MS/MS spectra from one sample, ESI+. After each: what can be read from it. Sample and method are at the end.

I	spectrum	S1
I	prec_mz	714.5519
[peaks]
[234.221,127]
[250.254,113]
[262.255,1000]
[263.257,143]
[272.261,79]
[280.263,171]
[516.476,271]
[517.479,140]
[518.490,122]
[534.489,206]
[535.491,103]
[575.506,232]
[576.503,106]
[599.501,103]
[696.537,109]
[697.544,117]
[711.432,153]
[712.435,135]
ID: Ion formula C40H76NO9+; adduct and structure open. This ion alone may not settle the call. RT = 10.0 min

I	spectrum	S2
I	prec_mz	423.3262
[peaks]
[81.071,86] <C6H9+>
[93.070,54] <C7H9+>
[95.087,86] <C7H11+>
[109.101,68] <C8H13+>
[119.085,47] <C9H11+>
[121.100,55]
[136.089,49]
[137.098,98]
[137.136,89]
[147.117,51] <C11H15+>
[149.096,54] <C10H13O+>
[149.134,66]
[164.083,192] <C10H12O2+•>
[165.091,1000] <C10H13O2+>
[166.097,75]
[191.105,57]
[203.107,118] <C13H15O2+>
[205.122,163] <C13H17O2+>
ID: Best ion formula, uncertain: C29H43O2+. (p = 0.69). RT = 10.1 min.
Possible structures (probability): Vatiquinone, CC(C)=CCCC(C)=CCCC(C)=CCCC(C)(O)CCC1=C(C)C(=O)C(C)=C(C)C1=O as [M+H-H2O]+, p=0.07; CC(C=CC1C(C)CCCC1(C)C)=CC=CC1(C)CCc2c(C)c(O)c(C)c(C)c2O1 as [M+H]+, p=0.06; CC(C)=CCCC(C)=CCCC(C)=CC=CC1(C)CCc2c(C)c(O)c(C)c(C)c2O1 as [M+H]+ (in silico), p=0.04; something else, p=0.83

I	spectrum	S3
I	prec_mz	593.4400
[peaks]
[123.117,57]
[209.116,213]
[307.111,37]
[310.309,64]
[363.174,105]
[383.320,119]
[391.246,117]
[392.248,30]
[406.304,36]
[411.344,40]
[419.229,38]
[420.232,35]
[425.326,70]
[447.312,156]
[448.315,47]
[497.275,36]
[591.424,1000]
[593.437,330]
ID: Ion formula C33H62NaO7+; adduct and structure open. A better scan would help confirm this. RT = 10.5 min

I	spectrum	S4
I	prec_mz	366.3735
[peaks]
[107.080,145]
[109.100,126] <C8H13+>
[111.117,169] <C8H15+>
[114.090,148]
[135.116,215]
[139.113,133] <C9H15O+>
[144.139,1000] <C8H18NO+>
[149.135,152]
[284.299,123]
[312.330,117]
ID: Likely the lipid FA 24:1 amide (C24H47NO, [M+H]+). A better scan would help confirm this. (p = 0.73). RT = 10.4 min

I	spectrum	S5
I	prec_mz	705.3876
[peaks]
[230.994,37]
[257.211,42]
[297.200,161]
[298.207,46]
[479.298,55] <C25H44NaO7+>
[479.371,1000] <C27H52NaO5+>
[480.376,301]
[481.380,52]
[523.221,132]
[604.535,145]
[605.548,47]
[703.477,39]
[705.380,181] <precursor>
ID: A weak lead: SQDG 24:0, C33H62O12S, [M+Na]+. (p = 0.56). RT = 9.0 min

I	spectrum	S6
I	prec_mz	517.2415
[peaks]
[98.984,35]
[109.028,53]
[109.104,33]
[155.011,148] <C3H8O5P+>
[173.017,26]
[177.055,31]
[183.174,45] <C12H23O+>
[201.186,33]
[257.211,1000] <C15H29O3+>
[258.213,125]
[259.221,33]
ID: A weak lead: LPI 12:0, C21H41O12P, [M+H]+. (p = 0.67). RT = 5.6 min

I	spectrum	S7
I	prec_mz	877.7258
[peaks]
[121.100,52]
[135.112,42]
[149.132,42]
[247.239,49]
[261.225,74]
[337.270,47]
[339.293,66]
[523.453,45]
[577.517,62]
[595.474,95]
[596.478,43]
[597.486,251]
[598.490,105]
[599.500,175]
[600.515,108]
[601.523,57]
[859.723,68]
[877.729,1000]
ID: Best ion formula, uncertain: C55H98NaO6+. RT = 10.2 min

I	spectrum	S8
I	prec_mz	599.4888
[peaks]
[95.086,85] <C7H11+>
[97.101,86] <C7H13+>
[109.102,92] <C8H13+>
[125.096,211] <C8H13O+>
[143.106,56] <C8H15O2+>
[183.175,425] <C12H23O+>
[184.178,56]
[199.133,175] <C11H19O3+>
[257.211,660] <C15H29O3+>
[258.215,125]
[381.300,889] <C23H41O4+>
[382.304,256]
[383.310,51]
[399.310,258] <C23H43O5+>
[400.316,66]
[439.379,1000] <C27H51O4+>
[440.382,267]
[441.386,55]
ID: Best ion formula, uncertain: C35H67O7+. RT = 10.9 min

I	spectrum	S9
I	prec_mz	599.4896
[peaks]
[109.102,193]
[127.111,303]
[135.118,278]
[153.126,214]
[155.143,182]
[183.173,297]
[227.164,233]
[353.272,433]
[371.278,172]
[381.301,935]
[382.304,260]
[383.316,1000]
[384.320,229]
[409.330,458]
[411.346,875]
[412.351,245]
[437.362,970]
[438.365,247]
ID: Best ion formula, uncertain: C35H67O7+. A better scan would help confirm this. RT = 10.8 min

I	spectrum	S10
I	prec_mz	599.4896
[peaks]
[135.117,153] <C10H15+>
[153.128,150] <C10H17O+>
[155.143,250] <C10H19O+>
[183.174,222] <C12H23O+>
[227.165,187] <C13H23O3+>
[229.181,196] <C13H25O3+>
[257.212,136] <C15H29O3+>
[353.266,125]
[381.300,497] <C23H41O4+>
[382.304,147]
[383.316,204] <C23H43O4+>
[399.310,88] <C23H43O5+>
[409.332,524] <C25H45O4+>
[410.338,165]
[411.347,1000] <C25H47O4+>
[412.351,296]
[427.343,206] <C25H47O5+>
[437.363,194] <C27H49O4+>
ID: Best ion formula, uncertain: C35H67O7+. RT = 10.8 min

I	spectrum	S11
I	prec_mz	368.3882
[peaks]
[102.093,15]
[172.171,22]
[186.220,12]
[200.202,125] <C12H26NO+>
[201.206,17]
[228.232,49] <C14H30NO+>
[256.263,25] <C16H34NO+>
[284.295,26] <C18H38NO+ (loss of C6H12)>
[368.389,1000] <precursor>
ID: Tentatively N-octylhexadecanamide, CCCCCCCCCCCCCCCC(=O)NCCCCCCCC or a related isomer (C24H49NO, [M+H]+). (p = 0.51). RT = 10.3 min.
Possible structures for C24H49NO [M+H]+ (probability): N-dodecyldodecanamide, CCCCCCCCCCCCNC(=O)CCCCCCCCCCC, p=0.27; N-octylhexadecanamide, CCCCCCCCCCCCCCCC(=O)NCCCCCCCC, p=0.16; N-decyltetradecanamide, CCCCCCCCCCCCCC(=O)NCCCCCCCCCC, p=0.10; something else, p=0.47

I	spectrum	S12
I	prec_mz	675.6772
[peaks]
[97.101,27]
[111.117,28]
[114.092,27]
[128.107,25]
[135.117,30]
[149.132,37]
[184.074,131]
[184.169,27]
[198.185,31]
[212.200,27]
[254.249,27]
[268.265,26]
[303.305,113] <C22H39+>
[304.308,25]
[321.315,230] <C22H41O+>
[322.318,60]
[338.342,1000] <C22H44NO+>
[339.346,256]
ID: Best ion formula, uncertain: C44H87N2O2+. (p = 0.85). RT = 9.7 min

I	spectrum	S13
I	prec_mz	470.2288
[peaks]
[117.033,47] <C8H5O+>
[129.137,44]
[135.048,73]
[145.030,66]
[146.167,116]
[163.039,929] <C9H7O3+>
[164.043,113]
[220.097,982] <C12H14NO3+>
[221.100,98]
[237.122,133]
[291.172,499] <C16H23N2O3+>
[292.176,66]
[308.197,1000] <C16H26N3O3+>
[309.199,214]
[470.229,142] <precursor>
ID: Tentatively NCCCN(CCCCNC(=O)C=Cc1ccc(O)c(O)c1)C(=O)C=Cc1ccc(O)c(O)c1 or a related isomer (C25H31N3O6, [M+H]+). (p = 0.52). RT = 3.4 min.
Possible structures for C25H31N3O6 [M+H]+ (probability): Di-caffeoyl-spermidine, O=C(C=Cc1ccc(O)c(O)c1)NCCCCNCCCNC(=O)C=Cc1ccc(O)c(O)c1, p=0.30; NCCCCN(CCCNC(=O)C=Cc1ccc(O)c(O)c1)C(=O)C=Cc1ccc(O)c(O)c1, p=0.11; NCCCN(CCCCNC(=O)C=Cc1ccc(O)c(O)c1)C(=O)C=Cc1ccc(O)c(O)c1, p=0.06; something else, p=0.53

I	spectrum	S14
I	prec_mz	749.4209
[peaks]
[184.072,255]
[283.020,1000] <C6H13NaO9P+>
[284.007,53]
[467.409,223] <C27H56NaO4+>
[468.407,128]
[575.510,80]
[605.541,57]
[607.573,51]
[746.844,54]
[747.861,48]
[749.420,171] <precursor>
ID: Likely formula C35H67O13P ([M+Na]+, ion C35H67NaO13P+). (p = 0.78). RT = 9.7 min

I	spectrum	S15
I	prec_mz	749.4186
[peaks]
[183.171,25]
[184.075,49]
[211.204,30]
[265.009,35]
[283.019,1000] <C6H13NaO9P+>
[284.023,62]
[301.031,21]
[384.324,29]
[467.352,25]
[467.410,241] <C29H55O4+>
[468.413,99]
[469.414,23]
[489.386,28]
[605.552,44]
[749.420,191] <precursor>
ID: Likely formula C35H67O13P ([M+Na]+, ion C35H67NaO13P+). Likely class: Glycerophospholipids. (p = 0.79). RT = 9.6 min

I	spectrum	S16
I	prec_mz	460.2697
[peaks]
[107.087,130]
[111.046,40]
[119.086,1000] <C9H11+>
[120.089,96]
[129.056,35]
[133.067,32]
[135.080,518] <C9H11O+>
[136.083,55]
[147.065,25]
[415.211,49] <C24H31O6+ (loss of C2H7N)>
ID: Best ion formula, uncertain: C26H38NO6+. This ion alone may not settle the call. (p = 0.74). RT = 6.3 min

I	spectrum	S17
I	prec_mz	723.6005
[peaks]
[95.084,30]
[109.103,38]
[111.120,22]
[155.010,21]
[183.176,63] <C12H23O+>
[211.205,73] <C14H27O+>
[257.213,24]
[285.248,36]
[467.410,1000] <C29H55O4+>
[468.413,175]
[603.532,21]
[623.496,21]
[625.513,24]
[721.470,23]
[723.602,371] <precursor>
ID: Best ion formula, uncertain: C44H80N2NaO4+. This ion alone may not settle the call. (p = 0.58). RT = 9.6 min

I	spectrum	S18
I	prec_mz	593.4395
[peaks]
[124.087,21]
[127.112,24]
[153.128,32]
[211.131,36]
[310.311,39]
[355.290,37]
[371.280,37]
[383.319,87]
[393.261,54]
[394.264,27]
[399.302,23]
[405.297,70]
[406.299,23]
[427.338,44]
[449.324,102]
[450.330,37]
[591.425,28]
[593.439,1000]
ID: Best ion formula, uncertain: C33H62NaO7+. RT = 10.3 min

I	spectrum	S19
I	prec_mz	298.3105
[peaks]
[102.092,55] <C5H12NO+>
[116.107,27] <C6H14NO+>
[158.152,23]
[238.253,38] <C16H32N+ (loss of C3H8O)>
[256.265,622] <C16H34NO+ (loss of C3H6)>
[257.268,119]
[298.312,1000] <precursor>
ID: Likely formula C19H39NO ([M+H]+, ion C19H40NO+). (p = 0.87). RT = 9.3 min

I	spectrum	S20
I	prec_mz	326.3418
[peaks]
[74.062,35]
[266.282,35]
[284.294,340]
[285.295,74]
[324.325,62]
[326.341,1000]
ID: Best ion formula, uncertain: C21H44NO+. RT = 9.8 min

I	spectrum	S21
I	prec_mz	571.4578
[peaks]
[127.112,246] <C8H15O+>
[135.118,220] <C10H15+>
[153.128,191] <C10H17O+>
[183.175,259] <C12H23O+>
[201.152,179]
[227.164,169] <C13H23O3+>
[257.212,171] <C15H29O3+>
[353.270,725] <C21H37O4+>
[355.282,99]
[371.282,142]
[381.302,140]
[383.258,91]
[383.316,1000] <C23H43O4+>
[384.321,265]
[409.331,611] <C25H45O4+>
[410.334,154]
[427.344,287]
[428.346,146]
ID: Best ion formula, uncertain: C33H63O7+. RT = 10.3 min

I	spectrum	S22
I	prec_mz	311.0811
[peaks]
[92.051,185] <C6H6N+>
[108.045,319] <C6H6NO+>
[109.049,27]
[110.060,45] <C6H8NO+>
[125.058,28]
[127.050,52] <C5H7N2O2+>
[141.054,40]
[154.061,92] <C6H8N3O2+>
[155.069,70]
[156.011,331] <C6H6NO2S+>
[156.077,1000] <C6H10N3O2+>
[157.014,25]
[157.080,67]
[173.060,83]
[218.022,73]
[230.079,39]
[245.103,94] <C12H13N4O2+ (loss of H2O2S)>
[311.082,141] <precursor>
ID: [M+H]+ of C12H14N4O4S, probably Sulfadimethoxine, COc1cc(NS(=O)(=O)c2ccc(N)cc2)nc(OC)n1. (p = 0.79). RT = 4.4 min.
Possible structures for C12H14N4O4S [M+H]+ (probability): Sulfadimethoxine, COc1cc(NS(=O)(=O)c2ccc(N)cc2)nc(OC)n1, p=0.79; sulphamoprine, COc1cc(OC)nc(NS(=O)(=O)c2ccc(N)cc2)n1, p=0.09; Sulfadoxine, COc1ncnc(NS(=O)(=O)c2ccc(N)cc2)c1OC, p=0.05; something else, p=0.07

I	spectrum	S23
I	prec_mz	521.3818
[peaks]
[95.086,29] <C7H11+>
[99.080,27] <C6H11O+>
[109.100,28]
[127.113,147] <C8H15O+>
[183.175,69] <C12H23O+>
[270.315,114]
[271.320,35]
[299.221,279]
[300.222,34]
[321.210,102]
[327.253,44]
[355.284,226] <C21H39O4+>
[356.286,91]
[377.267,107] <C21H38NaO4+>
[383.316,257] <C23H43O4+>
[384.322,51]
[405.300,80]
[521.382,1000] <precursor>
ID: Ion formula C29H54NaO6+; adduct and structure open. (p = 1.00). RT = 10.8 min

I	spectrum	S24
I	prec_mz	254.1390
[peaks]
[93.034,139] <C6H5O+>
[119.051,65]
[125.060,317] <C7H9O2+>
[126.066,55]
[149.059,542]
[153.055,1000] <C8H9O3+>
[154.059,70]
[167.120,76]
[195.064,59]
[195.113,142]
ID: Best ion formula, uncertain: C13H20NO4+. This ion alone may not settle the call. (p = 0.74). RT = 0.5 min

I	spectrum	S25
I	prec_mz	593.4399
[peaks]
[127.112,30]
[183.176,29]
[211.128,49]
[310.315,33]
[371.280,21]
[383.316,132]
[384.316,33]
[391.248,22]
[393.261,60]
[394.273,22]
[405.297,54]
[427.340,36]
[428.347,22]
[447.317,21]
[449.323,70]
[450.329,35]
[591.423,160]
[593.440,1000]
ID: Ion formula C33H62NaO7+; adduct and structure open. RT = 10.4 min

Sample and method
Source given for the study: food metagenome
Instrument: maXis
Preparation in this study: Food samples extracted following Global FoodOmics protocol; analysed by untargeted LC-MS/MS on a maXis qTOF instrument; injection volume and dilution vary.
Sample: material: coconut flour
Dataset: GFOP - subsets - Qemistree
Accession: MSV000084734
